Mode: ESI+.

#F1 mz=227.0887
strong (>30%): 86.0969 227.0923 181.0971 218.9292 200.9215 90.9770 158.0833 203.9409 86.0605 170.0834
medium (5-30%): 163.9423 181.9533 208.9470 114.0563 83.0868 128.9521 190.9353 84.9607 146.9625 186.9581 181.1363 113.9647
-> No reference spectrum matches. No confident formula. Retention 8.9 min.

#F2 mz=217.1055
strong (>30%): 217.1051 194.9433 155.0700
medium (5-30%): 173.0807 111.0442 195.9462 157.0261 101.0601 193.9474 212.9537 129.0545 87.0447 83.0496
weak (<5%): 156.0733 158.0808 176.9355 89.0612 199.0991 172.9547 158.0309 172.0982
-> Ion formula probably C9H14N4NaO+. This spectrum alone may not be enough to confirm it. Retention 8.9 min.

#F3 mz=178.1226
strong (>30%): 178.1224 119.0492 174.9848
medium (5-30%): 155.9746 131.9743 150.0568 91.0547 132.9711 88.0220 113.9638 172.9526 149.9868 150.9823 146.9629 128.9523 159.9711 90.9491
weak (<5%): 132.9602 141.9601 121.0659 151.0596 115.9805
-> Ion formula probably C11H16NO+. Retention 8.9 min.

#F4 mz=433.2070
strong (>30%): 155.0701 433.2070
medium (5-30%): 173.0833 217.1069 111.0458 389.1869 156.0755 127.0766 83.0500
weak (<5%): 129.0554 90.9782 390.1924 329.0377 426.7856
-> Ion formula probably C20H33O10+. This ion alone may not settle the call. Estimated probability 0.59. Retention 8.9 min.
Peak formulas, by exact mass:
433.2070 precursor
217.1069 C10H17O5+
155.0701 C8H11O3+
129.0554 C6H9O3+
83.0500 C5H7O+

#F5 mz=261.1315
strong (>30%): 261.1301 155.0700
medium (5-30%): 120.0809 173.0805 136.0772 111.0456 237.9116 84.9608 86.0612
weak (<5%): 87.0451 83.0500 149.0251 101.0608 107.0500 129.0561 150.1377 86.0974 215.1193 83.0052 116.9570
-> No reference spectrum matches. No confident formula. By mass alone: 155.0700 C8H11O3+, 120.0809 C8H10N+. Retention 8.9 min.

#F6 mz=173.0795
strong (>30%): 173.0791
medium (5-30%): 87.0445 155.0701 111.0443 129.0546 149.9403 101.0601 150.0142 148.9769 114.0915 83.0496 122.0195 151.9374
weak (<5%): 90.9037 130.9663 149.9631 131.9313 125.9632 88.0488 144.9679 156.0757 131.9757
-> Possibly a dimer of the ion at 87.0445. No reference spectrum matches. No confident formula. Losses from the precursor: H2O to 155.0701. By mass alone: 155.0701 C8H11O3+, 129.0546 C6H9O3+, 111.0443 C6H7O2+, 101.0601 C5H9O2+, 87.0445 C4H7O2+, 83.0496 C5H7O+. Retention 8.9 min.

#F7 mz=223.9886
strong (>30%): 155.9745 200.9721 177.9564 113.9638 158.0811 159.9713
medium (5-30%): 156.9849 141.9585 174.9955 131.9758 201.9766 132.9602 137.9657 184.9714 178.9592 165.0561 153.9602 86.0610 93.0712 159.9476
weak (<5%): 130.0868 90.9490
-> Reads as inorganic or metal-containing ion. Estimated probability 0.80. Retention 8.9 min.

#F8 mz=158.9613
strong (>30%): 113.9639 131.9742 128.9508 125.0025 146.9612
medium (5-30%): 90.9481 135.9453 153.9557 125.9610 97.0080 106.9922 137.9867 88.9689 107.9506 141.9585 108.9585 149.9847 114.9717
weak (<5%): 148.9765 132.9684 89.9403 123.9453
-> Reads as inorganic or metal-containing ion. Estimated probability 0.80. Retention 8.9 min.

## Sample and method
Organism or sample type: Rothia sp.
Mass spectrometer: Q-Exactive
Preparation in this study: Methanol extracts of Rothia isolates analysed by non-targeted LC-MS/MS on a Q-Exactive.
Extract: methanol
Strain: isolate 32
Study: Rothia Isolates
Repository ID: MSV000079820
